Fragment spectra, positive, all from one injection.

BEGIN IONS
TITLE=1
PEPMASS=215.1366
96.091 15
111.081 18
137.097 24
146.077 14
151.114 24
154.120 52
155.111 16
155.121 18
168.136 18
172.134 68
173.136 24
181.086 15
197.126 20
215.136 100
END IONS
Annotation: Precursor loses H2O to 197.126. Observed at 2.8 min.

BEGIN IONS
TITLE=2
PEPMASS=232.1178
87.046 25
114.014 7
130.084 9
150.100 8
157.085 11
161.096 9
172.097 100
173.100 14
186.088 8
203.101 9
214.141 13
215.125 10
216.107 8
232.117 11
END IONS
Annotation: Ion C10H18NO5+, likely [M+H]+ of C10H17NO5; structure open. Observed at 2.8 min.
Ranked candidates for C10H17NO5 [M+H]+: 2-[acetyl(2-acetyloxyethyl)amino]ethyl acetate, CC(=O)OCCN(CCOC(C)=O)C(C)=O, p=29% | CC(=O)OC1CNC(CO)CC1OC(C)=O (in silico), p=3% | none of these, p=68%
Peak assignments: 157.085 C8H13O3+ (loss of C2H5NO2) | 172.097 C8H14NO3+ (loss of C2H4O2) | 232.117 C10H18NO5+ (precursor)

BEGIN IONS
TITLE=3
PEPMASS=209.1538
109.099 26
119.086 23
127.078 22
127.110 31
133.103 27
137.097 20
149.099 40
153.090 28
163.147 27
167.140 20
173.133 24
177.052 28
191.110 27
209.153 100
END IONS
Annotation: Ion formula C13H21O2+; adduct and structure open. Observed at 2.8 min.

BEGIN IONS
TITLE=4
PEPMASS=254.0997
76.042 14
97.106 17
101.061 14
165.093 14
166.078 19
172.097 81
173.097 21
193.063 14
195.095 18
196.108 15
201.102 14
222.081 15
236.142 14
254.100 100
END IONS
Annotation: Ion formula probably C10H17NNaO5+. This ion alone may not settle the call. Observed at 2.8 min.

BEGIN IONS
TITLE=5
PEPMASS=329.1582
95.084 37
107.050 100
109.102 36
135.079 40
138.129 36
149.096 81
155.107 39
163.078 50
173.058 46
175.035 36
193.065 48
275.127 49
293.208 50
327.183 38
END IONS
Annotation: Precursor loses 3 H2O to 275.127, C6H12O6 to 149.096. Small ions: 155.107 C9H15O2+, 138.129 C9H16N+, 109.102 C8H13+, 107.050 C7H7O+. Observed at 2.8 min.

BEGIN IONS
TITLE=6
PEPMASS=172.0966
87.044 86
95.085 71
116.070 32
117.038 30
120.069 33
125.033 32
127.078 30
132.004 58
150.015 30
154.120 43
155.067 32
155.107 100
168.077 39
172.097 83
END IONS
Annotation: Ion C8H14NO3+, likely [M+H]+ of C8H13NO3; structure open. Much of the strong signal is not assigned to this ion. Observed at 2.8 min.

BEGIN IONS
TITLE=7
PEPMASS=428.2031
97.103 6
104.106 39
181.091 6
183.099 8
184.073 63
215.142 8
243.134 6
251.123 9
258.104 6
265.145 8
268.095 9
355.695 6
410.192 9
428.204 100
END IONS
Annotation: Precursor loses H2O to 410.192. Small ions: 104.106 C5H14NO+. Commonly read as 104.106 (choline), though other structures fit. Observed at 2.8 min.

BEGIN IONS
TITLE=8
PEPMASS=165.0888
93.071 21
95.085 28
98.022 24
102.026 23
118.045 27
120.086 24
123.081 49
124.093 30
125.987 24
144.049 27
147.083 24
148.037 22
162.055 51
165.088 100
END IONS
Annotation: Ion formula C8H14NaO2+; adduct and structure open. This ion alone may not settle the call. Much of the strong signal is not assigned to this ion. Observed at 2.9 min.

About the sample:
Species: Homo sapiens
MS platform: maXis
This injection: material: skin of right hand
Data set: Amazon urbanization skin and environmental samples
Accession: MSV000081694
